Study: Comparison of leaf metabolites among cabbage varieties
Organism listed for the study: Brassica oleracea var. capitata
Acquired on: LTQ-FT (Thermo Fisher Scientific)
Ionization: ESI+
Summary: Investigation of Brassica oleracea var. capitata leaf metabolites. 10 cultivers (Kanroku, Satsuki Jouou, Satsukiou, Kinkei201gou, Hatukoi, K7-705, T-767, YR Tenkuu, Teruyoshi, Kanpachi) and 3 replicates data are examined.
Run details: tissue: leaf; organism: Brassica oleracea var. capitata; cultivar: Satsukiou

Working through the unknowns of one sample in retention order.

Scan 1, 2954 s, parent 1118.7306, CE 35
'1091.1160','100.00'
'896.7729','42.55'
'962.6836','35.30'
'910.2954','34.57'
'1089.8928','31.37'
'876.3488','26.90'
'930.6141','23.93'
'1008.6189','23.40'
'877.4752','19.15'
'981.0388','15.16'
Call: Ion formula probably C60H96N9O11+. Another ion of the same compound would help confirm this. Some main peaks are unassigned, so the spectrum may be mixed.

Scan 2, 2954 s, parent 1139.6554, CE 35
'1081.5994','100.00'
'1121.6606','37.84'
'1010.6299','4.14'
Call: Tentatively Aureobasidin A, CCC(C)C1NC(=O)C2CCCN2C(=O)C(Cc2ccccc2)N(C)C(=O)C(Cc2ccccc2)NC(=O)C(C(C)C)N(C)C(=O)C(C(C)CC)OC(=O)C(C(C)(C)O)N(C)C(=O)C(CC(C)C)NC(=O)C(C(C)C)N(C)C1=O or a related isomer (C60H92N8O11, [M+K]+). Another ion of the same compound would help confirm this.

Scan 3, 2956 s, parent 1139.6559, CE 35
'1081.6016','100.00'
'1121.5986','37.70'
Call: Likely Aureobasidin A, CCC(C)C1NC(=O)C2CCCN2C(=O)C(Cc2ccccc2)N(C)C(=O)C(Cc2ccccc2)NC(=O)C(C(C)C)N(C)C(=O)C(C(C)CC)OC(=O)C(C(C)(C)O)N(C)C(=O)C(CC(C)C)NC(=O)C(C(C)C)N(C)C1=O or a close isomer (C60H92N8O11, [M+K]+). Another ion of the same compound would help confirm this.

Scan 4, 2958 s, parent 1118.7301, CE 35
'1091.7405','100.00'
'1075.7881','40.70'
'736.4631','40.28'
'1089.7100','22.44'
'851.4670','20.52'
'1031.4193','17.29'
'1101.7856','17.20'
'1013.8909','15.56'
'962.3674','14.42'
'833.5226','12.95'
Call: Ion formula probably C60H96N9O11+. Another ion of the same compound would help confirm this. Some main peaks are unassigned, so the spectrum may be mixed.

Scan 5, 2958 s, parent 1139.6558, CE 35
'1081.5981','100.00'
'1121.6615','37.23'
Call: Likely Aureobasidin A, CCC(C)C1NC(=O)C2CCCN2C(=O)C(Cc2ccccc2)N(C)C(=O)C(Cc2ccccc2)NC(=O)C(C(C)C)N(C)C(=O)C(C(C)CC)OC(=O)C(C(C)(C)O)N(C)C(=O)C(CC(C)C)NC(=O)C(C(C)C)N(C)C1=O or a close isomer (C60H92N8O11, [M+K]+). Another ion of the same compound would help confirm this.
Fragment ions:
1081.5981 C58H86KN6O11+

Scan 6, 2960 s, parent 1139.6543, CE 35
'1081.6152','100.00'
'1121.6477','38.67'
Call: Likely Aureobasidin A, CCC(C)C1NC(=O)C2CCCN2C(=O)C(Cc2ccccc2)N(C)C(=O)C(Cc2ccccc2)NC(=O)C(C(C)C)N(C)C(=O)C(C(C)CC)OC(=O)C(C(C)(C)O)N(C)C(=O)C(CC(C)C)NC(=O)C(C(C)C)N(C)C1=O or a close isomer (C60H92N8O11, [M+K]+). Another ion of the same compound would help confirm this.
Fragment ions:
1121.6477 C60H90KN8O10+

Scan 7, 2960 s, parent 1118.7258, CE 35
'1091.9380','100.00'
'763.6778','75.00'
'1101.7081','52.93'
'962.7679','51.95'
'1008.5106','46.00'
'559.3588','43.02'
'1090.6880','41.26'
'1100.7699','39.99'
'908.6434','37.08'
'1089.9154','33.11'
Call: Ion formula probably C60H96N9O11+. Another ion of the same compound would help confirm this. Some main peaks are unassigned, so the spectrum may be mixed.

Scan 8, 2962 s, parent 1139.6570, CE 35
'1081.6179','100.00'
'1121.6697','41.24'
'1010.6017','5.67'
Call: Ion formula probably C60H92KN8O11+. Another ion of the same compound would help confirm this.

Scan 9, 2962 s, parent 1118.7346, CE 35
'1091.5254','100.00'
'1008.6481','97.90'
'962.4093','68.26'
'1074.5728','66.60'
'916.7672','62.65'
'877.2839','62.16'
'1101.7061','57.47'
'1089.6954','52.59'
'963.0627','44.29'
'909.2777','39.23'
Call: Ion formula probably C60H96N9O11+. Another ion of the same compound would help confirm this. Some main peaks are unassigned, so the spectrum may be mixed.

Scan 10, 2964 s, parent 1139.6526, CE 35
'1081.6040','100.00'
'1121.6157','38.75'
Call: Likely Aureobasidin A, CCC(C)C1NC(=O)C2CCCN2C(=O)C(Cc2ccccc2)N(C)C(=O)C(Cc2ccccc2)NC(=O)C(C(C)C)N(C)C(=O)C(C(C)CC)OC(=O)C(C(C)(C)O)N(C)C(=O)C(CC(C)C)NC(=O)C(C(C)C)N(C)C1=O or a close isomer (C60H92N8O11, [M+K]+). Another ion of the same compound would help confirm this.

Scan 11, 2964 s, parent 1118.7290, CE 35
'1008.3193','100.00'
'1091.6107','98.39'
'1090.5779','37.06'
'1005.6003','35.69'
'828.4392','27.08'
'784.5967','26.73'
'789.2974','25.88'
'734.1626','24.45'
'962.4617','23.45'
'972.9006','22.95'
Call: Ion formula probably C60H96N9O11+. Another ion of the same compound would help confirm this. Some main peaks are unassigned, so the spectrum may be mixed.

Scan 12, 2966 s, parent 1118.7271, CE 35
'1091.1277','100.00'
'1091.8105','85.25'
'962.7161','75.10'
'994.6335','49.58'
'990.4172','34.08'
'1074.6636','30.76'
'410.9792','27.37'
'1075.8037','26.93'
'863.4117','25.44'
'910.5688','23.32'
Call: Ion formula probably C60H96N9O11+. Another ion of the same compound would help confirm this. Some main peaks are unassigned, so the spectrum may be mixed.

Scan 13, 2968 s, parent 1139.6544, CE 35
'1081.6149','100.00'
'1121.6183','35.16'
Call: Tentatively Aureobasidin A, CCC(C)C1NC(=O)C2CCCN2C(=O)C(Cc2ccccc2)N(C)C(=O)C(Cc2ccccc2)NC(=O)C(C(C)C)N(C)C(=O)C(C(C)CC)OC(=O)C(C(C)(C)O)N(C)C(=O)C(CC(C)C)NC(=O)C(C(C)C)N(C)C1=O or a related isomer (C60H92N8O11, [M+K]+). Another ion of the same compound would help confirm this.

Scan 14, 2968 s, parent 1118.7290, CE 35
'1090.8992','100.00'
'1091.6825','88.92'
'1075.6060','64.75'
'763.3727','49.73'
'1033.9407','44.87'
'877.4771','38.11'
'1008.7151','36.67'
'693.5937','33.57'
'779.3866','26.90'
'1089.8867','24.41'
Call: Ion formula probably C60H96N9O11+. Another ion of the same compound would help confirm this. Some main peaks are unassigned, so the spectrum may be mixed.

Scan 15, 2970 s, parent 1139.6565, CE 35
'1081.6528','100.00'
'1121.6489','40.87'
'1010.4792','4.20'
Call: Likely Aureobasidin A, CCC(C)C1NC(=O)C2CCCN2C(=O)C(Cc2ccccc2)N(C)C(=O)C(Cc2ccccc2)NC(=O)C(C(C)C)N(C)C(=O)C(C(C)CC)OC(=O)C(C(C)(C)O)N(C)C(=O)C(CC(C)C)NC(=O)C(C(C)C)N(C)C1=O or a close isomer (C60H92N8O11, [M+K]+). Another ion of the same compound would help confirm this.
Fragment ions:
1081.6528 C58H90KN8O9+
1121.6489 C60H90KN8O10+

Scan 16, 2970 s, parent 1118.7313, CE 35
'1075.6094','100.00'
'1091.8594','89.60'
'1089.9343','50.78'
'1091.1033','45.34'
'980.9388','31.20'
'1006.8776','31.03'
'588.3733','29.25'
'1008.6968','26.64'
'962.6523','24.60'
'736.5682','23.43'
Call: Ion formula probably C60H96N9O11+. Another ion of the same compound would help confirm this. Some main peaks are unassigned, so the spectrum may be mixed.

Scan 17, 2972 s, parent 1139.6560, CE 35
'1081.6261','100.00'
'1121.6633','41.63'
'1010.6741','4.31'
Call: Ion formula probably C60H92KN8O11+. Another ion of the same compound would help confirm this.

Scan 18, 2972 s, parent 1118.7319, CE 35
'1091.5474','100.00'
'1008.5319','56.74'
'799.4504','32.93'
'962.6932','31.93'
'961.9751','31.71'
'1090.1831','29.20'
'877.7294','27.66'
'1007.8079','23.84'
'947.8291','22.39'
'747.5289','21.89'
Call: Ion formula probably C60H96N9O11+. Another ion of the same compound would help confirm this. Some main peaks are unassigned, so the spectrum may be mixed.

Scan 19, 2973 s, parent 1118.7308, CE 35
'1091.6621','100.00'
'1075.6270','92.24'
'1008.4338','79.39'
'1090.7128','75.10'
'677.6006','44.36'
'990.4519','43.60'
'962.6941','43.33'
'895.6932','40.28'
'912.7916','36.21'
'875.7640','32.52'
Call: Ion formula probably C60H96N9O11+. Another ion of the same compound would help confirm this.

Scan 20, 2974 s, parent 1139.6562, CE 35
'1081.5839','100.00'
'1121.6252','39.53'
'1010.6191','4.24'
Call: Tentatively Aureobasidin A, CCC(C)C1NC(=O)C2CCCN2C(=O)C(Cc2ccccc2)N(C)C(=O)C(Cc2ccccc2)NC(=O)C(C(C)C)N(C)C(=O)C(C(C)CC)OC(=O)C(C(C)(C)O)N(C)C(=O)C(CC(C)C)NC(=O)C(C(C)C)N(C)C1=O or a related isomer (C60H92N8O11, [M+K]+). Another ion of the same compound would help confirm this.

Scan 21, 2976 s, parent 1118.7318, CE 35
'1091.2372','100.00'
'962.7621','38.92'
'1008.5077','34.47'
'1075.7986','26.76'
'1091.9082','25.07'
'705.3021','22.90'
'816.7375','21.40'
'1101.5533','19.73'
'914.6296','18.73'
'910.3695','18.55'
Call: Ion formula probably C60H96N9O11+. Another ion of the same compound would help confirm this. Some main peaks are unassigned, so the spectrum may be mixed.

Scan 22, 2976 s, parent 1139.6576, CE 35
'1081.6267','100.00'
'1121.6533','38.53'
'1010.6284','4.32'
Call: Ion formula probably C60H92KN8O11+. Another ion of the same compound would help confirm this.

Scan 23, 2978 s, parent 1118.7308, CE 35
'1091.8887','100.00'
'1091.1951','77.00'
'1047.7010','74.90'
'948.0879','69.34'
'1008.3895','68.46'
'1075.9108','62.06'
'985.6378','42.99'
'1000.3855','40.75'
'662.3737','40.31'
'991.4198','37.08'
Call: Ion formula probably C60H96N9O11+. Another ion of the same compound would help confirm this. Some main peaks are unassigned, so the spectrum may be mixed.

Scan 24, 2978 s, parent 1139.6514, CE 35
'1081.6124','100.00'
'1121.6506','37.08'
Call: Likely Aureobasidin A, CCC(C)C1NC(=O)C2CCCN2C(=O)C(Cc2ccccc2)N(C)C(=O)C(Cc2ccccc2)NC(=O)C(C(C)C)N(C)C(=O)C(C(C)CC)OC(=O)C(C(C)(C)O)N(C)C(=O)C(CC(C)C)NC(=O)C(C(C)C)N(C)C1=O or a close isomer (C60H92N8O11, [M+K]+). Another ion of the same compound would help confirm this.
Fragment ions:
1081.6124 C57H86KN8O10+
1121.6506 C60H90KN8O10+

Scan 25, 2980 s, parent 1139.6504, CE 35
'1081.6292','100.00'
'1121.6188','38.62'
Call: Ion formula probably C60H92KN8O11+. Another ion of the same compound would help confirm this.

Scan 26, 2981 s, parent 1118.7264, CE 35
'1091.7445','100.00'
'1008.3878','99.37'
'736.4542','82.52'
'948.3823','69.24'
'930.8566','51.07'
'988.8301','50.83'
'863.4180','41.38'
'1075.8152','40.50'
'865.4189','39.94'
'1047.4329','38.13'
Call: Ion formula probably C60H96N9O11+. Another ion of the same compound would help confirm this. Some main peaks are unassigned, so the spectrum may be mixed.

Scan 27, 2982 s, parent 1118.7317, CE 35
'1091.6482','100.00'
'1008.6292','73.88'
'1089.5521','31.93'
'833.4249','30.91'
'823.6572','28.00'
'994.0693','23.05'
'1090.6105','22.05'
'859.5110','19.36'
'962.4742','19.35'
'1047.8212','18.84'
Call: Ion formula probably C60H96N9O11+. Another ion of the same compound would help confirm this. Some main peaks are unassigned, so the spectrum may be mixed.

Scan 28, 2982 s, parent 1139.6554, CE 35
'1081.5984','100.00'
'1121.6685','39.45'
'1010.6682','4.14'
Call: Likely Aureobasidin A, CCC(C)C1NC(=O)C2CCCN2C(=O)C(Cc2ccccc2)N(C)C(=O)C(Cc2ccccc2)NC(=O)C(C(C)C)N(C)C(=O)C(C(C)CC)OC(=O)C(C(C)(C)O)N(C)C(=O)C(CC(C)C)NC(=O)C(C(C)C)N(C)C1=O or a close isomer (C60H92N8O11, [M+K]+). Another ion of the same compound would help confirm this.
Fragment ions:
1010.6682 C58H88N7O8+
1081.5984 C58H86KN6O11+

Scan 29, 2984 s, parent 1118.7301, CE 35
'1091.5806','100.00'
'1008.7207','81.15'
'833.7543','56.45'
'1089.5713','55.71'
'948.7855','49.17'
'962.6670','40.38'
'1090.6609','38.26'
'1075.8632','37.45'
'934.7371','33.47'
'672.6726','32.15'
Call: Ion formula probably C60H96N9O11+. Another ion of the same compound would help confirm this. Some main peaks are unassigned, so the spectrum may be mixed.

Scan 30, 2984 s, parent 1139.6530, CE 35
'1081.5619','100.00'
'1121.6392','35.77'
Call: Ion formula probably C60H92KN8O11+. Another ion of the same compound would help confirm this. Some main peaks are unassigned, so the spectrum may be mixed.

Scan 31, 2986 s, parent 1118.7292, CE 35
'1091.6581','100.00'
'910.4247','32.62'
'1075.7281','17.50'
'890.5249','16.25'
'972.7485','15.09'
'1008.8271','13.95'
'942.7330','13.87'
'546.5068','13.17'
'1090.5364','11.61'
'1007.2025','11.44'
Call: Ion formula probably C60H96N9O11+. Another ion of the same compound would help confirm this. Some main peaks are unassigned, so the spectrum may be mixed.

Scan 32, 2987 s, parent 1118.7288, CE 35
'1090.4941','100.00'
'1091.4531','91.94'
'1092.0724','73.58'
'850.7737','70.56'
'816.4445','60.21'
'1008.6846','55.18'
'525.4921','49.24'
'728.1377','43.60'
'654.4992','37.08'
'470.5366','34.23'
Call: Ion formula probably C60H96N9O11+. Another ion of the same compound would help confirm this. Some main peaks are unassigned, so the spectrum may be mixed.

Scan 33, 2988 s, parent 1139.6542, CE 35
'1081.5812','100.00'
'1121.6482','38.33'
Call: Tentatively Aureobasidin A, CCC(C)C1NC(=O)C2CCCN2C(=O)C(Cc2ccccc2)N(C)C(=O)C(Cc2ccccc2)NC(=O)C(C(C)C)N(C)C(=O)C(C(C)CC)OC(=O)C(C(C)(C)O)N(C)C(=O)C(CC(C)C)NC(=O)C(C(C)C)N(C)C1=O or a related isomer (C60H92N8O11, [M+K]+). Another ion of the same compound would help confirm this.
Fragment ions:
1081.5812 C56H82KN8O11+
1121.6482 C60H90KN8O10+

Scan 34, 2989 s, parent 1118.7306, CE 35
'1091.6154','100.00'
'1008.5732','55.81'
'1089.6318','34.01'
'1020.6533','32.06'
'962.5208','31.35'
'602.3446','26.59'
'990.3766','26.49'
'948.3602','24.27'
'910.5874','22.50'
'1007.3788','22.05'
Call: Ion formula probably C60H96N9O11+. Another ion of the same compound would help confirm this. Some main peaks are unassigned, so the spectrum may be mixed.
